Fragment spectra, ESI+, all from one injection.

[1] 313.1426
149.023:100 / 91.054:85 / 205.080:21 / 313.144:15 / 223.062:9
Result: Likely Benzyl butyl phthalate, CCCCOC(=O)c1ccccc1C(=O)OCc1ccccc1 or a close isomer (C19H20O4, [M+H]+). Likely class: Benzene and substituted derivatives. tR 22.5 min.
Ranked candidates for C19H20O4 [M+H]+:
  90% Benzyl butyl phthalate, CCCCOC(=O)c1ccccc1C(=O)OCc1ccccc1
  10% other
Peak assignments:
  m/z 91.054 C7H7+
  m/z 149.023 C8H5O3+
  m/z 313.144 precursor

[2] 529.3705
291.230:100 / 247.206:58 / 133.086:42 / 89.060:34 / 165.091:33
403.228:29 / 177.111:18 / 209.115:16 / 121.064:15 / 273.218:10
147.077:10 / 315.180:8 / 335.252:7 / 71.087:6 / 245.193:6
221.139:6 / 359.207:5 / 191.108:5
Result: C29H53O8+; most likely C29H52O8 as [M+H]+. No structure assigned. tR 22.4 min.
Ranked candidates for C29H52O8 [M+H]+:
  38% CCCCCCCCCc1ccc(OCCOCCOCCOCCOCCOCCOCCO)cc1
  7% CCCCCCC(C)(C)c1ccc(OCCOCCOCCOCCOCCOCCOCCO)cc1
  5% CCCCCCCCCc1ccccc1OCCOCCOCCOCCOCCOCCOCCO
  50% other
Peak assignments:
  m/z 121.064 C8H9O+
  m/z 165.091 C10H13O2+
  m/z 191.108 C12H15O2+
  m/z 247.206 C17H27O+
  m/z 291.230 C19H31O2+
  m/z 315.180 C16H27O6+
  m/z 359.207 C18H31O7+

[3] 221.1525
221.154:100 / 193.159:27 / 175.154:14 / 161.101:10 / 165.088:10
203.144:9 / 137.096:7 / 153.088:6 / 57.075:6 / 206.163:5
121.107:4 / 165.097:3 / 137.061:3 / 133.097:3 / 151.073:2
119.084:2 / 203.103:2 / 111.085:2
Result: Composition C14H21O2+; not identified further. tR 22.5 min.

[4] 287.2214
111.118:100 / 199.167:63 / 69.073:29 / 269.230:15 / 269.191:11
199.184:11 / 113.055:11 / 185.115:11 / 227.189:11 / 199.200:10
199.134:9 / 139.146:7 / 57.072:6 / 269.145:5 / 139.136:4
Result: Composition C16H31O4+; not identified further. A better scan would help confirm this. tR 22.6 min.

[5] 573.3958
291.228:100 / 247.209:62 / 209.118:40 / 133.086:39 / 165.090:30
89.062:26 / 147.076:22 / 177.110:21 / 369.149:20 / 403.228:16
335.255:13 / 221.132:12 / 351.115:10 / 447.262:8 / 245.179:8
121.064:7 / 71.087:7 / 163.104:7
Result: Best ion formula, uncertain: C31H57O9+. Another ion of the same compound would help confirm this. Some main peaks are unassigned, so the spectrum may be mixed. tR 22.4 min.

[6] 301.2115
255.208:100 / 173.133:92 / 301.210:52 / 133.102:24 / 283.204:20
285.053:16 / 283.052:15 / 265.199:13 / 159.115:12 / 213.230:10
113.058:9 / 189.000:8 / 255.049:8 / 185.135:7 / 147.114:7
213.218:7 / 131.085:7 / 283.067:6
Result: Best ion formula, uncertain: C15H29N2O4+. tR 23.1 min.
Peak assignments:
  m/z 131.085 C10H11+
  m/z 133.102 C10H13+
  m/z 173.133 C13H17+
  m/z 255.208 C14H27N2O2+ loss of CH2O2
  m/z 283.204 C15H27N2O3+ loss of H2O
  m/z 301.210 precursor

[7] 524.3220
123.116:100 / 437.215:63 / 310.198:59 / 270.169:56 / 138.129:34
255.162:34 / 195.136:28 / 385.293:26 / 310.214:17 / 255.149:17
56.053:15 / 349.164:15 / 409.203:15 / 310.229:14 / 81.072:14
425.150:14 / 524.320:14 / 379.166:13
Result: Best ion formula, uncertain: C28H46NO8+. tR 23.1 min.
Peak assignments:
  m/z 123.116 C9H15+
  m/z 138.129 C9H16N+
  m/z 270.169 C14H24NO4+
  m/z 349.164 C19H25O6+
  m/z 385.293 C22H41O5+
  m/z 437.215 C23H33O8+ loss of C5H13N
  m/z 524.320 precursor

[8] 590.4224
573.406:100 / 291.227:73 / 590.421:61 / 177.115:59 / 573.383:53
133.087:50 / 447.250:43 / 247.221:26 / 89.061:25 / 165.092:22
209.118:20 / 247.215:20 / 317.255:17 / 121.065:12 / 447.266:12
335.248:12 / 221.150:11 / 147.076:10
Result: Best ion formula, uncertain: C31H60NO9+. tR 22.4 min.

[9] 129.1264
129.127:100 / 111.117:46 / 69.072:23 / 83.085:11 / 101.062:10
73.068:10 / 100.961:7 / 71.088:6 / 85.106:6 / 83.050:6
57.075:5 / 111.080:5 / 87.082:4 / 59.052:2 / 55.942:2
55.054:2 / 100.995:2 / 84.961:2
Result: Best ion formula, uncertain: C8H17O+. tR 22.6 min.

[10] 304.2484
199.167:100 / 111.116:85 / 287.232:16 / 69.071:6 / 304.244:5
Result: Composition C16H34NO4+; not identified further. A better scan would help confirm this. Some main peaks are unassigned, so the spectrum may be mixed. tR 22.6 min.

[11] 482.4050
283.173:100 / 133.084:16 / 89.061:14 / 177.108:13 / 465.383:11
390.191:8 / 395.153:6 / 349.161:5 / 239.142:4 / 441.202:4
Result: C25H56NO7+; most likely C25H52O7 as [M+NH4]+. No structure assigned. A better scan would help confirm this. tR 22.8 min.
Ranked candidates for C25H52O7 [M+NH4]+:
  18% CCCCCCCCCCCCCOCCOCCOCCOCCOCCOCCO
  6% CCCCCCCCCCCC(C)OCCOCCOCCOCCOCCOCCO (in silico)
  76% other
Peak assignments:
  m/z 283.173 C12H27O7+

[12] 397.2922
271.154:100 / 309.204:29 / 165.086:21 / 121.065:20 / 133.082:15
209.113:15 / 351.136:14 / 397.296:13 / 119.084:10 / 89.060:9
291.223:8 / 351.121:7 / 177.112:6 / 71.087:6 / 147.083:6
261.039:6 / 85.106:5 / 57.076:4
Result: C23H41O5+; most likely C23H40O5 as [M+H]+. No structure assigned. A better scan would help confirm this. tR 22.5 min.
Ranked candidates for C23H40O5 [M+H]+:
  25% CCCCCCC(C)(C)c1ccc(OCCOCCOCCOCCO)cc1
  17% nonoxynol 4, CCCCCCCCCc1ccc(OCCOCCOCCOCCO)cc1
  58% other
Peak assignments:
  m/z 71.087 C5H11+
  m/z 121.065 C8H9O+
  m/z 271.154 C14H23O5+
  m/z 309.204 C18H29O4+ loss of C5H12O
  m/z 397.296 precursor

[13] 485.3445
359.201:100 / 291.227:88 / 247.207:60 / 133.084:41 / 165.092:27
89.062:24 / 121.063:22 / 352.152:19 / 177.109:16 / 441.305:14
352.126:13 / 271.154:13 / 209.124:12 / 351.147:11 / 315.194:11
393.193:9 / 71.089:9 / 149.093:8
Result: Best ion formula, uncertain: C27H49O7+. A better scan would help confirm this. Some main peaks are unassigned, so the spectrum may be mixed. tR 22.4 min.

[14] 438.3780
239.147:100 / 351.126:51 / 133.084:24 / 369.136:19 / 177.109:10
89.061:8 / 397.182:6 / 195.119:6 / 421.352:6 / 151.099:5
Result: Best ion formula, uncertain: C23H52NO6+. Another ion of the same compound would help confirm this. Some main peaks are unassigned, so the spectrum may be mixed. tR 22.8 min.

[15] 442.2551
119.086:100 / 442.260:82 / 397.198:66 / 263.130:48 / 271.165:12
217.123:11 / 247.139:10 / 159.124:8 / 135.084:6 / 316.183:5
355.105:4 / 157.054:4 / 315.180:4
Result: Best ion formula, uncertain: C26H36NO5+. tR 22.6 min.
Peak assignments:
  m/z 119.086 C9H11+
  m/z 217.123 C14H17O2+
  m/z 397.198 C24H29O5+ loss of C2H7N
  m/z 442.260 precursor

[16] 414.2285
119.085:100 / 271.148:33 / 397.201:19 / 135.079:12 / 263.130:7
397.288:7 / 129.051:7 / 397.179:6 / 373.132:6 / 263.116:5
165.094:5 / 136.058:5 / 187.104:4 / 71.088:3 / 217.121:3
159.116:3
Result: Composition C24H32NO5+; not identified further. A better scan would help confirm this. tR 22.6 min.
Peak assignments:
  m/z 119.085 C9H11+
  m/z 271.148 C21H19+
  m/z 397.201 C24H29O5+ loss of NH3

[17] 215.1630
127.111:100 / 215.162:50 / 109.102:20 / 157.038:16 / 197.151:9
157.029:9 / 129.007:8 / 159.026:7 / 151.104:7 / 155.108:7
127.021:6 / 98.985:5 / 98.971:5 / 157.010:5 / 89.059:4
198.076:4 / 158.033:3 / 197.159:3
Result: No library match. Formula candidates: C12H23O3+ (29% of fragment height). If right, neutral C12H22O3, [M+H]+. If C12H23O3+: fragments: 127.111 C8H15O+, 109.102 C8H13+. tR 22.7 min.

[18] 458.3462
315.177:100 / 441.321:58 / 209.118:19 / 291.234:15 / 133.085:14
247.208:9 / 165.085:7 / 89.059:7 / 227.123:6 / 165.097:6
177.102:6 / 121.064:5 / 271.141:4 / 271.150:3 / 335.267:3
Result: Best ion formula, uncertain: C25H48NO6+. This spectrum alone may not be enough to confirm it. Some main peaks are unassigned, so the spectrum may be mixed. tR 22.5 min.

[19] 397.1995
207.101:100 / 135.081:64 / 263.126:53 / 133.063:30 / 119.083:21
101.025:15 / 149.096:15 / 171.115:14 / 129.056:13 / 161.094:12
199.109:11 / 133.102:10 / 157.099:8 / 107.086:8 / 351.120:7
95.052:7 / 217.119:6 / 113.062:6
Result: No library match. Formula: undetermined. By mass alone: 133.102 C10H13+, 107.086 C8H11+. tR 23.0 min.

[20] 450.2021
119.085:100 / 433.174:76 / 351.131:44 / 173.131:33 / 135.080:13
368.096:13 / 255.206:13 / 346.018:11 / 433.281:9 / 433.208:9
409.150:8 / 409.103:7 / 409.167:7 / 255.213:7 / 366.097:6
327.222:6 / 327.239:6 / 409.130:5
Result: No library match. Formula: undetermined. Precursor loses NH3 to 433.174. By mass alone: 119.085 C9H11+. tR 22.6 min.

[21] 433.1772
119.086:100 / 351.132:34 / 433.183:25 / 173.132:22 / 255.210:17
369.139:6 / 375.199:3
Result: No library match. Formula candidates: C22H29N2O5S+ (95% of fragment height). By mass alone: 173.132 C13H17+, 119.086 C9H11+. tR 22.6 min.

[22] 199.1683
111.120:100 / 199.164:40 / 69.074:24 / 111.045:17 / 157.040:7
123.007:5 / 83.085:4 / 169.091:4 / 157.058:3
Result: Composition C12H23O2+; not identified further. A better scan would help confirm this. Some main peaks are unassigned, so the spectrum may be mixed. tR 22.5 min.

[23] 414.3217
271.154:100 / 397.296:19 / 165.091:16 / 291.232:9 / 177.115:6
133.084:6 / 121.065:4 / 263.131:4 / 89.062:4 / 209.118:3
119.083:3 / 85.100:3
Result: [M+NH4]+ of C23H40O5; a weak lead is CCCCCCC(C)(C)c1ccc(OCCOCCOCCOCCO)cc1 or something close to it. tR 22.5 min.
Ranked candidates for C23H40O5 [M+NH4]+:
  43% CCCCCCC(C)(C)c1ccc(OCCOCCOCCOCCO)cc1
  14% nonoxynol 4, CCCCCCCCCc1ccc(OCCOCCOCCOCCO)cc1
  3% CCCCCC(C)(CC)c1ccc(OCCOCCOCCOCCO)cc1
  40% other
Peak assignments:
  m/z 121.065 C8H9O+
  m/z 165.091 C10H13O2+
  m/z 271.154 C14H23O5+
  m/z 397.296 C23H41O5+ loss of NH3

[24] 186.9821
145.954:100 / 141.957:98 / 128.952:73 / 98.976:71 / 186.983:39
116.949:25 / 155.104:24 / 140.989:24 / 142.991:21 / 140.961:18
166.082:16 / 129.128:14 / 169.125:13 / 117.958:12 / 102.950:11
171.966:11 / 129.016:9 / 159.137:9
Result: Reads as inorganic or metal-containing ion. tR 22.6 min.

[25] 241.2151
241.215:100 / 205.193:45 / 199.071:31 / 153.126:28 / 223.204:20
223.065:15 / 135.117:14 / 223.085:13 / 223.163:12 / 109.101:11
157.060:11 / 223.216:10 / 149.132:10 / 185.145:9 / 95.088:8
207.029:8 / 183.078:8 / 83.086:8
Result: Composition C15H29O2+; not identified further. tR 23.0 min.

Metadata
Acquired on: TripleTOF 5600
Run details: method: TripleTOF 5600+ positive, Phenyl-Hexyl nanoLC; run type: pooled QC
Data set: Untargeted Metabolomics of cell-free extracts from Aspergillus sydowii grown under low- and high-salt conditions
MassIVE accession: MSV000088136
